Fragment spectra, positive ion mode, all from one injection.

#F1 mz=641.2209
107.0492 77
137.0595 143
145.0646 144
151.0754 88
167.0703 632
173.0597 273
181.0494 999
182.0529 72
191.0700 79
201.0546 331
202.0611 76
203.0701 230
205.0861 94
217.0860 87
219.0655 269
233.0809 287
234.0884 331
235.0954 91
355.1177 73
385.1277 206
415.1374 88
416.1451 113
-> C33H37O13+; most likely C33H36O13 as [M+H]+. No structure assigned. Class: Furanoid lignans. Estimated probability 0.78. Retention time: 3.9 min.
Assigned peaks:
107.0492: C7H7O+
137.0595: C8H9O2+
145.0646: C10H9O+
151.0754: C9H11O2+
167.0703: C9H11O3+
173.0597: C11H9O2+
181.0494: C9H9O4+
191.0700: C11H11O3+
201.0546: C12H9O3+
203.0701: C12H11O3+
205.0861: C12H13O3+
217.0860: C13H13O3+
219.0655: C12H11O4+
233.0809: C13H13O4+
234.0884: C13H14O4+•
235.0954: C13H15O4+
355.1177: C20H19O6+
385.1277: C21H21O7+
415.1374: C22H23O8+
416.1451: C22H24O8+•

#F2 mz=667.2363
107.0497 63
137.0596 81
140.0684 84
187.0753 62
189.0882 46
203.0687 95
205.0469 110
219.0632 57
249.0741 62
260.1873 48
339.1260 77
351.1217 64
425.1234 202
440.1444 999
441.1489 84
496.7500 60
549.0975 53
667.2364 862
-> C33H40NaO13+; most likely C33H40O13 as [M+Na]+. No structure assigned. Class: Furanoid lignans. This scan alone may not settle the call. Estimated probability 0.85. Retention time: 4.0 min.
Assigned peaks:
107.0497: C7H7O+
137.0596: C8H9O2+
187.0753: C12H11O2+
189.0882: C10H14NaO2+
203.0687: C10H12NaO3+
205.0469: C9H10NaO4+
219.0632: C10H12NaO4+
249.0741: C11H14NaO5+
339.1260: C11H24NaO10+
351.1217: C21H19O5+
425.1234: C23H21O8+
440.1444: C22H25NaO8+•
667.2364: precursor
Chance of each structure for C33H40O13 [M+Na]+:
COc1cc(C(O)C(CO)Oc2c(OC)cc(C3OCC4C(c5cc(OC)c(O)c(OC)c5)OCC34)cc2OC)cc(OC)c1O, p=0.26
COc1cc(C2OCC3C(c4cc(OC)c(OC(CO)C(O)c5ccc(OC)c(O)c5OC)c(OC)c4)OCC23)cc(OC)c1O, p=0.17
something else, p=0.57

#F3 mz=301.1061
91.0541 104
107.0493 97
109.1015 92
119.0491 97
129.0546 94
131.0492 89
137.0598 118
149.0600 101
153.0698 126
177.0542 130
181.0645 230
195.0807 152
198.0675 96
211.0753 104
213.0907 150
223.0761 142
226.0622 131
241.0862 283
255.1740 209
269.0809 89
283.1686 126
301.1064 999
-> C17H17O5+; most likely C17H16O5 as [M+H]+. No structure assigned. Estimated probability 0.89. Retention time: 3.6 min.
Assigned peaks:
91.0541: C7H7+
107.0493: C7H7O+
119.0491: C8H7O+
129.0546: C6H9O3+
131.0492: C9H7O+
137.0598: C8H9O2+
149.0600: C9H9O2+
153.0698: C12H9+
177.0542: C10H9O3+
181.0645: C13H9O+
195.0807: C14H11O+
198.0675: C13H10O2+•
211.0753: C14H11O2+ loss of C3H6O3
213.0907: C14H13O2+ loss of C3H4O3
223.0761: C15H11O2+ loss of C2H6O3
226.0622: C14H10O3+•
241.0862: C15H13O3+ loss of C2H4O2
269.0809: C16H13O4+ loss of CH4O
301.1064: precursor

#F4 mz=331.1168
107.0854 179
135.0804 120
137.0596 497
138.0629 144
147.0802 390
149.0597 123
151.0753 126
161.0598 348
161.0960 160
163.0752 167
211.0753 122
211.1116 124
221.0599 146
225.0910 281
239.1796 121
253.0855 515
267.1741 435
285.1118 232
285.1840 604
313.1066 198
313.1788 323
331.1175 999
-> Best ion formula, uncertain: C18H19O6+. This scan alone may not settle the call. Estimated probability 0.74. Retention time: 3.7 min.
Assigned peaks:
107.0854: C8H11+
135.0804: C9H11O+
137.0596: C8H9O2+
147.0802: C10H11O+
149.0597: C9H9O2+
151.0753: C9H11O2+
161.0598: C10H9O2+
161.0960: C11H13O+
163.0752: C10H11O2+
211.0753: C14H11O2+
211.1116: C15H15O+
221.0599: C15H9O2+
225.0910: C15H13O2+
253.0855: C16H13O3+ loss of C2H6O3
285.1118: C17H17O4+ loss of CH2O2
313.1066: C18H17O5+ loss of H2O
331.1175: precursor

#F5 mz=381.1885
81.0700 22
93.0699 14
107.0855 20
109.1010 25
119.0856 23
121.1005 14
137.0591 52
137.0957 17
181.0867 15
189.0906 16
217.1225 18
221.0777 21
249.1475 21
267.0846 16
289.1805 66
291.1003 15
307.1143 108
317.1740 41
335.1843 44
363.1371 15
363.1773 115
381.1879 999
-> Mass differences fit CH2O2 to 335.1843, CH2O2 + H2O to 317.1740, C5H8O4 to 249.1475. Small ions: 137.0957 C9H13O+, 121.1005 C9H13+, 119.0856 C9H11+, 109.1010 C8H13+, 107.0855 C8H11+, 93.0699 C7H9+, 81.0700 C6H9+. Ranked ion formulas (unconfirmed): C18H30NaO7+, score 0.08. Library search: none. Retention time: 3.7 min.

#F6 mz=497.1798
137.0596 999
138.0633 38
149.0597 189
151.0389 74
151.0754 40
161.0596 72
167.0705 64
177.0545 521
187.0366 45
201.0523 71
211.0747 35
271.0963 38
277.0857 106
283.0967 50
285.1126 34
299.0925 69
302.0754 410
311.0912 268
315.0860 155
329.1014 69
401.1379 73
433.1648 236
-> C27H29O9+; most likely C27H28O9 as [M+H]+. No structure assigned. Estimated probability 0.88. Retention time: 3.7 min.
Assigned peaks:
137.0596: C8H9O2+
149.0597: C9H9O2+
151.0389: C8H7O3+
161.0596: C10H9O2+
167.0705: C9H11O3+
177.0545: C10H9O3+
277.0857: C18H13O3+
283.0967: C17H15O4+
311.0912: C18H15O5+
315.0860: C17H15O6+
329.1014: C18H17O6+
401.1379: C25H21O5+ loss of C2H8O4
433.1648: C26H25O6+ loss of CH2O2 + H2O

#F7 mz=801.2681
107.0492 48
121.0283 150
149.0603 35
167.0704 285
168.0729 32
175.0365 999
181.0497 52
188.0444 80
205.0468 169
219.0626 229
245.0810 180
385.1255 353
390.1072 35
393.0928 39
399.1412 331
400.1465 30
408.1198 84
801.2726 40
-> Tentatively COc1cc(C(O)C(CO)Oc2ccc(C(O)C(CO)Oc3c(OC)cc(C4Oc5c(OC)cc(C=CC=O)cc5C4CO)cc3OC)cc2OC)ccc1O (C41H46O15, [M+Na]+). Estimated probability 0.63. Retention time: 4.1 min.
Assigned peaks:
107.0492: C7H7O+
121.0283: C7H5O2+
167.0704: C9H11O3+
175.0365: C8H8NaO3+
181.0497: C9H9O4+
205.0468: C9H10NaO4+
219.0626: C10H12NaO4+
245.0810: C14H13O4+
385.1255: C19H22NaO7+
399.1412: C20H24NaO7+
801.2726: precursor
Chance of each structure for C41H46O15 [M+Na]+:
COc1cc(C(O)C(CO)Oc2ccc(C(O)C(CO)Oc3c(OC)cc(C4Oc5c(OC)cc(C=CC=O)cc5C4CO)cc3OC)cc2OC)ccc1O, p=0.63
something else, p=0.37

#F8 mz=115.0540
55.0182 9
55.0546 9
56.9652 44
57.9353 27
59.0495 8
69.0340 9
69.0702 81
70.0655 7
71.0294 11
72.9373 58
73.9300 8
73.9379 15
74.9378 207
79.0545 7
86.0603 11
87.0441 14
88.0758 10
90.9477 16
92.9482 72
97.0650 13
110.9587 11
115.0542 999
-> The ion is C9H7+. May be an in-source fragment. Retention time: 3.9 min.

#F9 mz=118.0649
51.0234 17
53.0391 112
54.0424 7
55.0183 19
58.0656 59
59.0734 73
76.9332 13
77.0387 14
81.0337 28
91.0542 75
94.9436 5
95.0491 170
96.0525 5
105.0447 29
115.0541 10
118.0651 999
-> The ion is C8H8N+. Retention time: 3.6 min.

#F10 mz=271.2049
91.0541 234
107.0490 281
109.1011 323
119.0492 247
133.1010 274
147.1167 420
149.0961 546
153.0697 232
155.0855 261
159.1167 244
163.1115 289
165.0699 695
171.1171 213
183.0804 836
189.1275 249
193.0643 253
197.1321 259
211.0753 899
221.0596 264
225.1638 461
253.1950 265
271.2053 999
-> The ion is C19H27O+. Estimated probability 1.00. Retention time: 3.8 min.
Assigned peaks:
91.0541: C7H7+
107.0490: C7H7O+
109.1011: C8H13+
119.0492: C8H7O+
133.1010: C10H13+
147.1167: C11H15+
149.0961: C10H13O+
155.0855: C12H11+
159.1167: C12H15+
163.1115: C11H15O+
171.1171: C13H15+
189.1275: C13H17O+ loss of C6H10
197.1321: C15H17+ loss of C4H10O
225.1638: C17H21+ loss of C2H6O
253.1950: C19H25+ loss of H2O
271.2053: precursor

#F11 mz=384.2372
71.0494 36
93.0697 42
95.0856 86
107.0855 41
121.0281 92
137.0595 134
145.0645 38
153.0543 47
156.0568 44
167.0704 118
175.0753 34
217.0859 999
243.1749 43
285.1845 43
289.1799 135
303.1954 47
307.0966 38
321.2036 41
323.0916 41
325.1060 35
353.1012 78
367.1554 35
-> Best ion formula, uncertain: C20H34NO6+. Much of the strong signal is not assigned to this ion. Retention time: 4.0 min.

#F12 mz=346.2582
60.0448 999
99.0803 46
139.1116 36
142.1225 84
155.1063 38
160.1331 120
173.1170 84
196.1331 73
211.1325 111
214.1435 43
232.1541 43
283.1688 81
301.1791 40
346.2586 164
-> Best ion formula, uncertain: C18H36NO5+. This scan alone may not settle the call. Estimated probability 0.87. Retention time: 3.7 min.
Assigned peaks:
60.0448: C2H6NO+
99.0803: C6H11O+
142.1225: C8H16NO+
160.1331: C8H18NO2+
173.1170: C9H17O3+
214.1435: C11H20NO3+
232.1541: C11H22NO4+
346.2586: precursor

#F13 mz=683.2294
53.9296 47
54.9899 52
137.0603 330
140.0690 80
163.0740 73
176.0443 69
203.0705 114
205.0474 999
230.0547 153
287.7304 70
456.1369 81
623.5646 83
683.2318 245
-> C33H40NaO14+; most likely C33H40O14 as [M+Na]+. No structure assigned. Class: Furanoid lignans. This ion alone may not settle the call. Estimated probability 0.85. Retention time: 3.7 min.
Assigned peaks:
137.0603: C8H9O2+
203.0705: C12H11O3+
205.0474: C9H10NaO4+
230.0547: C11H11NaO4+•
683.2318: precursor

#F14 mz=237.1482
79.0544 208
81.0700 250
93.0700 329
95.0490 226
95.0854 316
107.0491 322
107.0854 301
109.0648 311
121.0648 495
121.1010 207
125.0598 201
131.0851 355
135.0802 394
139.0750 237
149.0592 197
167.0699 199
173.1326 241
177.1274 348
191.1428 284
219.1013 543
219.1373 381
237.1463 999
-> Mass differences fit H2O to 219.1373, CH2O2 to 191.1428, C2H4O2 to 177.1274, CH2O2 + H2O to 173.1326. Small ions: 173.1326 C13H17+, 135.0802 C9H11O+, 131.0851 C10H11+, 125.0598 C7H9O2+, 121.1010 C9H13+, 121.0648 C8H9O+, 109.0648 C7H9O+, 107.0854 C8H11+, 107.0491 C7H7O+, 95.0854 C7H11+, 95.0490 C6H7O+, 93.0700 C7H9+, 81.0700 C6H9+, 79.0544 C6H7+. No confident formula. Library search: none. Retention time: 3.6 min.

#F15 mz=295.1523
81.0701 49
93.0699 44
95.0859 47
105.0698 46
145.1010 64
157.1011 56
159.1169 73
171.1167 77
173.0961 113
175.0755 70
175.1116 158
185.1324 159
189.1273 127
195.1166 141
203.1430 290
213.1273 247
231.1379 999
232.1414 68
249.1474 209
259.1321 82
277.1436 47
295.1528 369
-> C16H23O5+; most likely C16H22O5 as [M+H]+. No structure assigned. This scan alone may not settle the call. Estimated probability 0.76. Retention time: 3.5 min.
Assigned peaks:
81.0701: C6H9+
93.0699: C7H9+
95.0859: C7H11+
105.0698: C8H9+
145.1010: C11H13+
157.1011: C12H13+
159.1169: C12H15+
171.1167: C13H15+
173.0961: C12H13O+
175.0755: C11H11O2+
175.1116: C12H15O+
185.1324: C14H17+
189.1273: C13H17O+
195.1166: C15H15+
203.1430: C14H19O+ loss of C2H4O4
213.1273: C15H17O+ loss of CH6O4
231.1379: C15H19O2+ loss of CH2O2 + H2O
249.1474: C15H21O3+ loss of CH2O2
259.1321: C16H19O3+ loss of 2 H2O
277.1436: C16H21O4+ loss of H2O
295.1528: precursor
Chance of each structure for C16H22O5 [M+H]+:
CC1=C(C=O)OC2OC3(C)CCC4C(C)CCC1C24OO3, p=0.19
CC=C1C(=O)OC2OC3(C)CCC4C(C)CCC1C24OO3, p=0.05
CC1CCC2C(C)C(=O)OC3OC4(C)CCC1C32C(=O)O4, p=0.04
CC1=C2CC(O)C(C)(O)C2C(C)C2C(C)C(=O)OC2C1=O, p=0.03
something else, p=0.69

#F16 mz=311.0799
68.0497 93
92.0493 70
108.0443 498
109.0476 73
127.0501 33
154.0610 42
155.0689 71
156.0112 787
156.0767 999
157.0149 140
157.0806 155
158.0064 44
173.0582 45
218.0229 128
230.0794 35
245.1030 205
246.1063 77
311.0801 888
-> Likely Sulfadimethoxine, COc1cc(NS(=O)(=O)c2ccc(N)cc2)nc(OC)n1 (C12H14N4O4S, [M+H]+). Class: Benzene and substituted derivatives. Estimated probability 0.79. Retention time: 3.6 min.
Assigned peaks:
68.0497: C4H6N+
92.0493: C6H6N+ from *c1ccc(N)cc1
108.0443: C6H6NO+
154.0610: C6H8N3O2+ from *Nc1cc(OC)nc(OC)n1
156.0112: C6H6NO2S+ from *S(=O)(=O)c1ccc(N)cc1
156.0767: C6H10N3O2+ from *Nc1cc(OC)nc(OC)n1
218.0229: C6H8N3O4S+ from *S(=O)(=O)Nc1cc(OC)nc(OC)n1
245.1030: C12H13N4O2+ loss of H2O2S
311.0801: precursor
Chance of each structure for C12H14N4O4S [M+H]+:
Sulfadimethoxine, COc1cc(NS(=O)(=O)c2ccc(N)cc2)nc(OC)n1, p=0.79
sulphamoprine, COc1cc(OC)nc(NS(=O)(=O)c2ccc(N)cc2)n1, p=0.09
Sulfadoxine, COc1ncnc(NS(=O)(=O)c2ccc(N)cc2)c1OC, p=0.05
something else, p=0.07

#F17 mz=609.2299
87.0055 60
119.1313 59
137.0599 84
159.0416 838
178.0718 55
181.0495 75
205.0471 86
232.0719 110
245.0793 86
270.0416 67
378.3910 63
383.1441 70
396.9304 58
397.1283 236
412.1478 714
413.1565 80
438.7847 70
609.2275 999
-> Tentatively COc1cc(CC2COC(c3cc(OC)c(OC(CO)C(O)c4ccc(O)c(OC)c4)c(OC)c3)C2CO)ccc1O or a related isomer (C31H38O11, [M+Na]+). Estimated probability 0.51. Retention time: 3.8 min.
Assigned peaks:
87.0055: CH4NaO3+
137.0599: C8H9O2+
159.0416: C8H8NaO2+
181.0495: C9H9O4+
205.0471: C9H10NaO4+
232.0719: C13H12O4+•
397.1283: C22H21O7+
412.1478: C21H25NaO7+•
413.1565: C21H26NaO7+
609.2275: precursor
Chance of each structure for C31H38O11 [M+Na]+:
COc1cc(CC2COC(c3cc(OC)c(OC(CO)C(O)c4ccc(O)c(OC)c4)c(OC)c3)C2CO)ccc1O, p=0.25
COc1cc(C(O)C(CO)Oc2c(OC)cc(C3Oc4c(OC)cc(CCCO)cc4C3CO)cc2OC)ccc1O, p=0.24
something else, p=0.51

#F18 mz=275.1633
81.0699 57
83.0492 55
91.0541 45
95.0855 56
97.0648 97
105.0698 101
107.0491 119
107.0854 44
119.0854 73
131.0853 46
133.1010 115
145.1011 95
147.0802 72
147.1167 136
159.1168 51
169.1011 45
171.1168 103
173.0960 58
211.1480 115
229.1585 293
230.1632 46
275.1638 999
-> Tentatively CC12CCCC3(OC1=O)C2CC=C1CC(=O)CCC13C or a related isomer (C17H22O3, [M+H]+). Estimated probability 0.50. Retention time: 4.0 min.
Assigned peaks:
81.0699: C6H9+
83.0492: C5H7O+
91.0541: C7H7+
95.0855: C7H11+
97.0648: C6H9O+
105.0698: C8H9+
107.0491: C7H7O+
107.0854: C8H11+
119.0854: C9H11+
131.0853: C10H11+
133.1010: C10H13+
145.1011: C11H13+
147.0802: C10H11O+
147.1167: C11H15+
159.1168: C12H15+
169.1011: C13H13+
171.1168: C13H15+
173.0960: C12H13O+
211.1480: C16H19+ loss of CH2O2 + H2O
229.1585: C16H21O+ loss of CH2O2
275.1638: precursor
Chance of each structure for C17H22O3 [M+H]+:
CC12CCCC3(OC1=O)C2CC=C1CC(=O)CCC13C, p=0.41
CC12CCC(=O)C=C1CCC1C2=CCCC1(C)C(=O)O, p=0.07
CC1(C(=O)O)CCCC2(C)C3=CC(=O)CCC3=CCC12, p=0.06
CC12CCC3C4COC(=O)C=C4CCC3C1CCC2=O, p=0.03
something else, p=0.43

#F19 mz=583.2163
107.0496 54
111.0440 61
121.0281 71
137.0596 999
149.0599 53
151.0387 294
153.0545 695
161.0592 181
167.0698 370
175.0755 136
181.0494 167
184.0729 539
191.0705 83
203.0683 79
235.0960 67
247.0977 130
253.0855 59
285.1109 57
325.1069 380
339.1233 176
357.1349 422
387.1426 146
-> Small ions: 153.0545 C8H9O3+, 111.0440 C6H7O2+, 107.0496 C7H7O+. No confident formula. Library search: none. Retention time: 4.0 min.

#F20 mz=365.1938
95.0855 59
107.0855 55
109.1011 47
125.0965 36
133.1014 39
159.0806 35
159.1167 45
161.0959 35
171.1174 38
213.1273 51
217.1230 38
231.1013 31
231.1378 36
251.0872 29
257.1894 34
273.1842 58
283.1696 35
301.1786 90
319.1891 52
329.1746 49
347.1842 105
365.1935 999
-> Best ion formula, uncertain: C20H29O6+. Estimated probability 0.55. Retention time: 4.0 min.
Assigned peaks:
95.0855: C7H11+
107.0855: C8H11+
109.1011: C8H13+
125.0965: C8H13O+
133.1014: C10H13+
159.0806: C11H11O+
159.1167: C12H15+
161.0959: C11H13O+
171.1174: C13H15+
213.1273: C15H17O+
217.1230: C14H17O2+
231.1013: C14H15O3+
231.1378: C15H19O2+
257.1894: C18H25O+
273.1842: C18H25O2+ loss of C2H4O4
283.1696: C19H23O2+ loss of CH6O4
301.1786: C19H25O3+ loss of CH2O2 + H2O
319.1891: C19H27O4+ loss of CH2O2
329.1746: C20H25O4+ loss of 2 H2O
347.1842: C20H27O5+ loss of H2O
365.1935: precursor

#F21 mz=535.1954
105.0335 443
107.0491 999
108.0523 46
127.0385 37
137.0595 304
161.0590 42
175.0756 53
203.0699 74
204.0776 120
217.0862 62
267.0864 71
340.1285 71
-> Best ion formula, uncertain: C30H31O9+. This scan alone may not settle the call. Estimated probability 0.81. Retention time: 3.7 min.
Assigned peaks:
105.0335: C7H5O+
107.0491: C7H7O+
137.0595: C8H9O2+
161.0590: C10H9O2+
175.0756: C11H11O2+
203.0699: C12H11O3+
204.0776: C12H12O3+•
217.0862: C13H13O3+
267.0864: C13H15O6+
Chance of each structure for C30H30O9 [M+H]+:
COc1cc(C2Oc3c(OC)cc(C4Oc5c(OC)cc(C=CC=O)cc5C4CO)cc3C2CO)ccc1O, p=0.31
something else, p=0.69

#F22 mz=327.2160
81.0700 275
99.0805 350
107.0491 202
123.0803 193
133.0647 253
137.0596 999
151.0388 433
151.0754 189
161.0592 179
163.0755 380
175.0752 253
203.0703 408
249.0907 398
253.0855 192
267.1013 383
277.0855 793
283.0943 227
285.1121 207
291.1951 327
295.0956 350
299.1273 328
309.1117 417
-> Best ion formula, uncertain: C18H31O5+. Estimated probability 0.78. Retention time: 3.6 min.
Assigned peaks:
81.0700: C6H9+
99.0805: C6H11O+
107.0491: C7H7O+
123.0803: C8H11O+
133.0647: C9H9O+
137.0596: C8H9O2+
151.0388: C8H7O3+
151.0754: C9H11O2+
161.0592: C10H9O2+
163.0755: C10H11O2+
175.0752: C11H11O2+
291.1951: C18H27O3+ loss of 2 H2O
Chance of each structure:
Antibiotic A 121, C=CC(C)(C)C1(C)OC=CC1(C)CC(=O)C(O)C(OC)C(C)O as [M+H]+, p=0.21
9-epi-9-E1t-PhytoP, CCC1C(O)CC(=O)C1C=CC(O)CCCCCCCC(=O)O as [M+H]+, p=0.05
delta14-10-PhytoF, CCC(O)C=CC1OC(C(O)CCCCCCCC(=O)O)CC1O as [M+H-H2O]+, p=0.05
CCCCCC1C(O)CC(=O)C1C=CC(O)CCCCC(=O)O as [M+H]+, p=0.03
something else, p=0.66

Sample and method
Instrument: Q Exactive
Preparation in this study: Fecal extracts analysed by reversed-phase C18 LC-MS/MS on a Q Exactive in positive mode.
Run type: medium control
Title: ONR Primary - Rat - fecal
